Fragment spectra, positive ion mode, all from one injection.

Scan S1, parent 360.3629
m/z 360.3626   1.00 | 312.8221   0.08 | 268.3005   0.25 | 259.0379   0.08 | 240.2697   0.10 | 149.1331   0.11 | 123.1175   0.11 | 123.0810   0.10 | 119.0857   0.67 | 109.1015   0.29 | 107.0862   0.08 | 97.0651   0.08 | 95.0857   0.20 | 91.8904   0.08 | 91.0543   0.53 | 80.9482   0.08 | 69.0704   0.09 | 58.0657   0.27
Tentatively Cetalkonium, CCCCCCCCCCCCCCCC[N+](C)(C)Cc1ccccc1 or a related isomer (C25H46N, [M]+). (p = 0.62). RT = 5.9 min.
Chance of each structure for C25H46N [M]+: Cetalkonium, CCCCCCCCCCCCCCCC[N+](C)(C)Cc1ccccc1 (0.12); something else (0.88)
Annotated peaks: m/z 58.0657 C3H8N+; m/z 69.0704 C5H9+; m/z 91.0543 C7H7+; m/z 95.0857 C7H11+; m/z 107.0862 C8H11+; m/z 109.1015 C8H13+; m/z 119.0857 C9H11+; m/z 123.1175 C9H15+; m/z 149.1331 C11H17+; m/z 240.2697 C16H34N+ loss of C9H12; m/z 268.3005 C18H38N+ loss of C7H8; m/z 360.3626 C25H46N+ precursor

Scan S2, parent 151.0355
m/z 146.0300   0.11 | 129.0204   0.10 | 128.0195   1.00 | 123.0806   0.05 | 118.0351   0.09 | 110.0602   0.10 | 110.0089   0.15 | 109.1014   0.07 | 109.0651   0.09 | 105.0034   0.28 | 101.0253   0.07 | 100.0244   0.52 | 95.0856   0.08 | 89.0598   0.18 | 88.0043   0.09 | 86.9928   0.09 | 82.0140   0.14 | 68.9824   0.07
Reads as magnesium adduct ion (MgC5H7N2O2+). (p = 0.79). RT = 5.9 min

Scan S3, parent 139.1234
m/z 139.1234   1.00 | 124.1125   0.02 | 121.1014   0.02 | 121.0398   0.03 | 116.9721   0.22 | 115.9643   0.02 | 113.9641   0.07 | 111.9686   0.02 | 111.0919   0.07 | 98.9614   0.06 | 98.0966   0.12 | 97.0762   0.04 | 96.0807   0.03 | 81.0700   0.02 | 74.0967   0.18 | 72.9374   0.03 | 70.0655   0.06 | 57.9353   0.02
Tentative composition C8H15N2+. The call may need more than this one scan. (p = 0.73). RT = 6.0 min.
Annotated peaks: m/z 70.0655 C4H8N+ loss of C4H7N; m/z 74.0967 C4H12N+ loss of C4H3N; m/z 81.0700 C6H9+ loss of C2H6N2; m/z 96.0807 C6H10N+ loss of C2H5N; m/z 97.0762 C5H9N2+ loss of C3H6; m/z 98.0966 C6H12N+ loss of C2H3N; m/z 111.0919 C6H11N2+ loss of C2H4; m/z 139.1234 C8H15N2+ precursor

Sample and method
Organism or sample type: Mus musculus
Acquired on: Q Exactive
Study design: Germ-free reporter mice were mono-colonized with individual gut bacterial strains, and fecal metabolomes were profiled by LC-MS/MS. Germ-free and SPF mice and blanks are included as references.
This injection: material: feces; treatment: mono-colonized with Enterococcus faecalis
Data set: Mono-Colonized GF Reporter Mice
